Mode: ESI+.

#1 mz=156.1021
156.1021 868 precursor
140.1074 97
139.0758 567 C8H11O2+ (loss of NH3)
138.0918 245 C8H12NO+ (loss of H2O)
137.0965 72
129.9793 113
125.0028 597
121.0650 95 C8H9O+ (loss of H2O + NH3)
115.0755 73 C6H11O2+ (loss of C2H3N)
114.0915 72 C6H12NO+ (loss of C2H2O)
112.1124 67 C7H14N+ (loss of CO2)
112.0759 113 C6H10NO+ (loss of C2H4O)
111.9685 528
111.0806 453 C7H11O+ (loss of CH3NO)
111.0441 87 C6H7O2+ (loss of C2H7N)
110.0601 135 C6H8NO+ (loss of C2H6O)
106.9921 542
99.0442 111 C5H7O2+ (loss of C3H7N)
97.0649 999 C6H9O+ (loss of C2H5NO)
97.0286 92 C5H5O2+ (loss of C3H9N)
97.0078 163
95.0857 335 C7H11+ (loss of CH3NO2)
95.0492 89 C6H7O+ (loss of C2H7NO)
93.0700 513 C7H9+ (loss of CH5NO2)
86.0967 132 C5H12N+ (loss of C3H2O2)
83.0857 74 C6H11+ (loss of C2H3NO2)
83.0493 70 C5H7O+ (loss of C3H7NO)
79.0544 161 C6H7+ (loss of C2H7NO2)
78.9973 99
71.0495 101 C4H7O+ (loss of C4H7NO)
70.9422 88
69.0703 264 C5H9+ (loss of C3H5NO2)
67.0547 150 C5H7+ (loss of C3H7NO2)
58.0657 64 C3H8N+ (loss of C5H6O2)
57.0340 348 C3H5O+ (loss of C5H9NO)
55.0548 113 C4H7+
-> Likely formula C8H13NO2 ([M+H]+, ion C8H14NO2+). Retention time: 80 s.

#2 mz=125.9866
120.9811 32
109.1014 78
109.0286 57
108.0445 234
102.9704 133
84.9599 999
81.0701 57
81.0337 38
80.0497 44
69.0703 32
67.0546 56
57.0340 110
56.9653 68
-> Reads as calcium adduct ion (CaC3H4NO2+). Retention time: 80 s.

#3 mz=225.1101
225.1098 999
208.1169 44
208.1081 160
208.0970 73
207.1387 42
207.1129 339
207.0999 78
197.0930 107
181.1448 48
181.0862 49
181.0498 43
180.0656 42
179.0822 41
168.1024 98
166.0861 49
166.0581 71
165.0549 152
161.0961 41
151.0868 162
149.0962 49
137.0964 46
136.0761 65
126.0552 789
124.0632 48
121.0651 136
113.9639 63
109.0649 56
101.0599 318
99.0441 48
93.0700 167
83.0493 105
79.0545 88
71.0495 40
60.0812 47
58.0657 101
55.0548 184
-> Likely formula C10H18O4 ([M+Na]+, ion C10H18NaO4+). Retention time: 85 s.

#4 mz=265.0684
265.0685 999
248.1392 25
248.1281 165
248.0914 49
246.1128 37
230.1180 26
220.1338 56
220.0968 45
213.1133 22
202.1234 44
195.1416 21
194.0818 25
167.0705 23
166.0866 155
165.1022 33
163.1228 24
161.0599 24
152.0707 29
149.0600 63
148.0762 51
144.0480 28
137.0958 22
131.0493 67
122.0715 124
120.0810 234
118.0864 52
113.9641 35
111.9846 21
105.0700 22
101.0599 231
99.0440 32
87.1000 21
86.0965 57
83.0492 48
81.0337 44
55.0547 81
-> Low-mass fragments fit 122.0715 C6H8N3+, 118.0864 C5H12NO2+, 105.0700 C8H9+, 101.0599 C5H9O2+, 99.0440 C5H7O2+, 86.0965 C5H12N+, 83.0492 C5H7O+, 81.0337 C5H5O+, 55.0547 C4H7+. Possible markers: 86.0965 (leucine or isoleucine immonium). Formula: undetermined. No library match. Retention time: 83 s.

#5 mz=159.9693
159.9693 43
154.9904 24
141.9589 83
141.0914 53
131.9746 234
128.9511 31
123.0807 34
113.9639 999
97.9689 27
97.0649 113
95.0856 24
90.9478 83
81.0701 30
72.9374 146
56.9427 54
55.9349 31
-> Likely inorganic or metal-containing ion. Retention time: 81 s.

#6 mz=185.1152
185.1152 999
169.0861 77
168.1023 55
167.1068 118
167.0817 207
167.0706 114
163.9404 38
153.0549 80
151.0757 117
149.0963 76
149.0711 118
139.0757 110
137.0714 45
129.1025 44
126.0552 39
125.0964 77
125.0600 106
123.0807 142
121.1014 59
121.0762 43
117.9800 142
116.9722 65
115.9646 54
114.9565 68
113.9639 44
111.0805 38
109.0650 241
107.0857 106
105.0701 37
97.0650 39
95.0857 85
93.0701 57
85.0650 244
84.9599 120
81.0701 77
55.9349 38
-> Low-mass fragments fit 129.1025 C6H13N2O+, 126.0552 C6H8NO2+, 125.0600 C7H9O2+, 111.0805 C7H11O+, 109.0650 C7H9O+. Formula: undetermined. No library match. Retention time: 77 s.

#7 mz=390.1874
373.1970 26
355.1867 59
307.1654 92
292.1367 24
259.0927 40 C10H15N2O6+
243.1340 49 C11H19N2O4+
241.0820 75 C10H13N2O5+
231.0979 34
230.1385 66 C11H20NO4+
213.0875 62 C9H13N2O4+
197.1285 27
195.0769 83 C9H11N2O3+
167.0816 47 C8H11N2O2+
167.0341 109 C8H7O4+
164.1073 27
150.0270 34
149.0235 999 C8H5O3+
133.1055 22
132.1022 360 C6H14NO2+
129.0661 38
116.0707 22
102.0551 69 C4H8NO2+
86.0965 275 C5H12N+
84.0445 207 C4H6NO+
71.0858 148 C5H11+
70.0655 32
57.0704 101 C4H9+
-> [M+H]+ of C16H27N3O8; a weak lead is Glu-Glu-Ile, CCC(C)C(NC(=O)C(CCC(=O)O)NC(=O)C(N)CCC(=O)O)C(=O)O or something close to it. Likely class: Polypeptides. Retention time: 84 s.
Ranked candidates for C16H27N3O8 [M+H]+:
- Glu-Glu-Leu, CC(C)CC(NC(=O)C(CCC(=O)O)NC(=O)C(N)CCC(=O)O)C(=O)O (30%)
- Glu-Glu-Ile, CCC(C)C(NC(=O)C(CCC(=O)O)NC(=O)C(N)CCC(=O)O)C(=O)O (13%)
- not listed (57%)

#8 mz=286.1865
264.8731 31
240.1341 21
237.1335 47 C10H21O6+ (loss of CH7NO)
226.8934 32
219.1230 205 C10H19O5+ (loss of CH9NO2)
208.8837 48
184.1085 69
150.0915 83 C9H12NO+
131.0706 153 C6H11O3+
116.0708 22
100.0758 24
88.0475 55
87.0442 999 C4H7O2+
86.0966 20
70.0655 33
-> Ion formula probably C11H28NO7+. Retention time: 85 s.
Ranked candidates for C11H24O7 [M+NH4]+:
- COC(O)COCCOCCOCCOCCO (15%)
- not listed (85%)

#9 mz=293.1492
293.1496 999 precursor
275.1397 38 C15H19N2O3+ (loss of H2O)
275.0911 24
265.0826 91
247.1080 175 C13H15N2O3+ (loss of C2H6O)
234.0760 73 C12H12NO4+ (loss of C3H9N)
233.0802 23 C13H13O4+ (loss of C2H8N2)
219.0763 33 C11H11N2O3+ (loss of C4H10O)
202.0864 22 C12H12NO2+ (loss of C3H9NO2)
195.1130 35 C10H15N2O2+ (loss of C5H6O2)
194.0448 24 C9H8NO4+ (loss of C6H13N)
193.0977 65 C10H13N2O2+
182.0815 213 C9H12NO3+
177.1029 31 C10H13N2O+
176.0710 23 C10H10NO2+
167.0817 31 C8H11N2O2+
165.0547 115 C9H9O3+
153.0662 24 C7H9N2O2+
152.1072 31 C9H14NO+
136.0761 268 C8H10NO+
135.0554 54 C7H7N2O+
130.0864 62 C6H12NO2+
120.0810 34 C8H10N+
116.0708 134 C5H10NO2+
114.0552 260 C5H8NO2+
101.0599 77 C5H9O2+
96.0445 205 C5H6NO+
86.0963 25 C5H12N+
85.0285 32 C4H5O2+
84.0809 30 C5H10N+
84.0445 108 C4H6NO+
83.0493 69 C5H7O+
81.0337 79 C5H5O+
72.0812 33 C4H10N+
70.0654 145 C4H8N+
55.0547 58 C4H7+
-> Ion formula probably C15H21N2O4+. This scan alone may not settle the call. Retention time: 84 s.

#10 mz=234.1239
234.1238 999 precursor
229.9747 47
218.1177 37
218.0926 111 C11H12N3O2+ (loss of CH4)
218.0821 41
217.1067 44
217.0970 94 C12H13N2O2+ (loss of NH3)
216.1233 56
216.0321 91
211.9646 62
211.9409 33
211.9310 36
199.0968 68
198.0224 43
193.9303 102
188.0920 32
188.0380 32
181.0861 55
176.0711 34 C10H10NO2+ (loss of C2H6N2)
164.1072 332 C10H14NO+ (loss of C2H2N2O)
155.1071 30
150.0915 49 C9H12NO+ (loss of C3H4N2O)
136.0760 41 C8H10NO+ (loss of C4H6N2O)
135.0921 40 C8H11N2+ (loss of C4H5NO2)
123.0805 30 C8H11O+
113.9640 195
111.0807 40 C7H11O+
107.0492 175 C7H7O+
101.0598 66 C5H9O2+
97.0649 42 C6H9O+
87.0442 30 C4H7O2+
85.0648 31 C5H9O+
81.0337 469 C5H5O+
72.0811 35 C4H10N+
58.0656 92 C3H8N+
55.0547 43 C4H7+
-> Likely formula C12H15N3O2 ([M+H]+, ion C12H16N3O2+). Retention time: 79 s.

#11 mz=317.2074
317.2072 330 precursor
299.2332 49
299.0701 29
271.2020 34
228.1598 140 C12H22NO3+ (loss of C3H7NO2)
219.1129 29
204.1068 37
203.1031 389 C8H15N2O4+
201.1028 66 C12H13N2O+
199.0870 48
188.0708 62
186.0762 48 C8H12NO4+
174.1320 29
173.1288 130 C8H17N2O2+
147.1130 56 C6H15N2O2+
143.0901 34
142.0866 239 C7H12NO2+
140.0709 33
131.0898 34
130.0866 597 C6H12NO2+
129.0744 39
128.0709 670 C6H10NO2+
117.0742 33
116.0708 193 C5H10NO2+
113.1074 36
101.0598 63 C5H9O2+
98.0966 142 C6H12N+
87.0441 172 C4H7O2+
86.0966 61 C5H12N+
85.0842 52
84.0809 999 C5H10N+
82.0653 110 C5H8N+
81.0337 33
72.0811 99 C4H10N+
70.0655 125 C4H8N+
55.0548 72 C4H7+
-> Likely formula C15H28N2O5 ([M+H]+, ion C15H29N2O5+). Retention time: 83 s.

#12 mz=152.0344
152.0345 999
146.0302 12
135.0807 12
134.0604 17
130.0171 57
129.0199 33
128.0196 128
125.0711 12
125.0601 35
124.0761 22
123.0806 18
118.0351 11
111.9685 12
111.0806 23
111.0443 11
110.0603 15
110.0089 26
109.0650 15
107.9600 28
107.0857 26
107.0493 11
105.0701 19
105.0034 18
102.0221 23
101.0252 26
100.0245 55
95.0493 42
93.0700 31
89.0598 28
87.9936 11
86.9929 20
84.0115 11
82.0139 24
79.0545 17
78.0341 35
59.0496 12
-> Precursor loses C2H2O3 to 78.0341. Low-mass fragments fit 89.0598 C4H9O2+, 78.0341 C5H4N+. Possible markers: 89.0598 (polyethylene glycol unit). Formula: undetermined. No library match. Retention time: 80 s.

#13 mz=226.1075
226.1075 999 precursor
209.0806 32 C11H13O4+ (loss of NH3)
208.1083 177
208.0973 62 C11H14NO3+ (loss of H2O)
181.1451 96
181.0862 27
181.0497 34 C9H9O4+ (loss of C2H7N)
167.0706 44 C9H11O3+ (loss of C2H5NO)
166.0580 21
155.0703 30 C8H11O3+ (loss of C3H5NO)
151.0867 24
151.0755 29 C9H11O2+ (loss of C2H5NO2)
149.0961 39 C10H13O+ (loss of CH3NO3)
137.0600 22
135.0807 23
127.0585 62
126.0552 718 C6H8NO2+
125.0965 23
123.0805 31 C8H11O+
121.1014 30 C9H13+
121.0650 21
113.9637 23
109.1013 32 C8H13+
109.0649 47 C7H9O+
107.0856 27
102.0630 24
101.0598 248 C5H9O2+
99.0441 26
95.0491 29 C6H7O+
93.0700 22
90.9766 30
83.0493 65 C5H7O+
81.0700 24
59.0496 30 C3H7O+
58.0656 25
55.0548 165 C4H7+
-> Likely formula C11H15NO4 ([M+H]+, ion C11H16NO4+). Retention time: 83 s.
Ranked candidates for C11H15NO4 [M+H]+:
- 5-(3-hydroxy-2-methyl-4-oxo-1-pyridinyl)pentanoic acid, Cc1c(O)c(=O)ccn1CCCCC(=O)O (17%)
- not listed (83%)

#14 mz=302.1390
302.1387 999 precursor
296.7807 15
285.1234 137
284.1490 22
275.1153 41
236.0334 16
227.1756 45
225.8869 15
203.0900 43
202.0867 417 C12H12NO2+
200.1833 16
199.1811 147
189.1236 44
185.7874 16
144.1021 16
137.0599 35 C8H9O2+
130.0866 28 C6H12NO2+
127.0393 21 C6H7O3+
123.0805 17
123.0446 23 C7H7O2+
116.0709 32 C5H10NO2+
105.0701 97 C8H9+
101.0599 111 C5H9O2+
97.0650 16
95.0493 19 C6H7O+
91.8914 18
87.1001 28
86.0966 431 C5H12N+
84.0809 33 C5H10N+
83.0493 34 C5H7O+
81.0337 23 C5H5O+
72.0811 35 C4H10N+
70.0656 20 C4H8N+
69.0702 20 C5H9+
58.0657 33 C3H8N+
55.0547 90 C4H7+
-> Ion formula probably C17H20NO4+. This scan alone may not settle the call. Retention time: 82 s.

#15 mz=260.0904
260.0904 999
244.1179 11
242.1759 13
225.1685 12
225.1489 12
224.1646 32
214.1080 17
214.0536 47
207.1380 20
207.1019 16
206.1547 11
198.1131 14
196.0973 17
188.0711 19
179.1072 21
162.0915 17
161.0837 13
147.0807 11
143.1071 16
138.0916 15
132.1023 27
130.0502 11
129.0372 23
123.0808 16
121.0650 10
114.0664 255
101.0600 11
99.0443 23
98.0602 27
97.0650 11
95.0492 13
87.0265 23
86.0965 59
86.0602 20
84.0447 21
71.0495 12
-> Low-mass fragments fit 138.0916 C8H12NO+, 132.1023 C6H14NO2+, 123.0808 C8H11O+, 114.0664 C4H8N3O+, 99.0443 C5H7O2+, 98.0602 C5H8NO+, 95.0492 C6H7O+, 86.0965 C5H12N+, 86.0602 C4H8NO+, 84.0447 C4H6NO+. Possible markers: 86.0965 (leucine or isoleucine immonium). Formula: undetermined. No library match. Retention time: 80 s.

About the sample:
Organism or sample type: Homo sapiens
Mass spectrometer: Q Exactive
Study design: Untargeted LC-MS metabolomics of human stool samples from an Alzheimer's disease research center cohort.
Sample metadata: material: stool
Study: U19 Stanford ADRC Samples
Tags: metabolomics, stool samples
MassIVE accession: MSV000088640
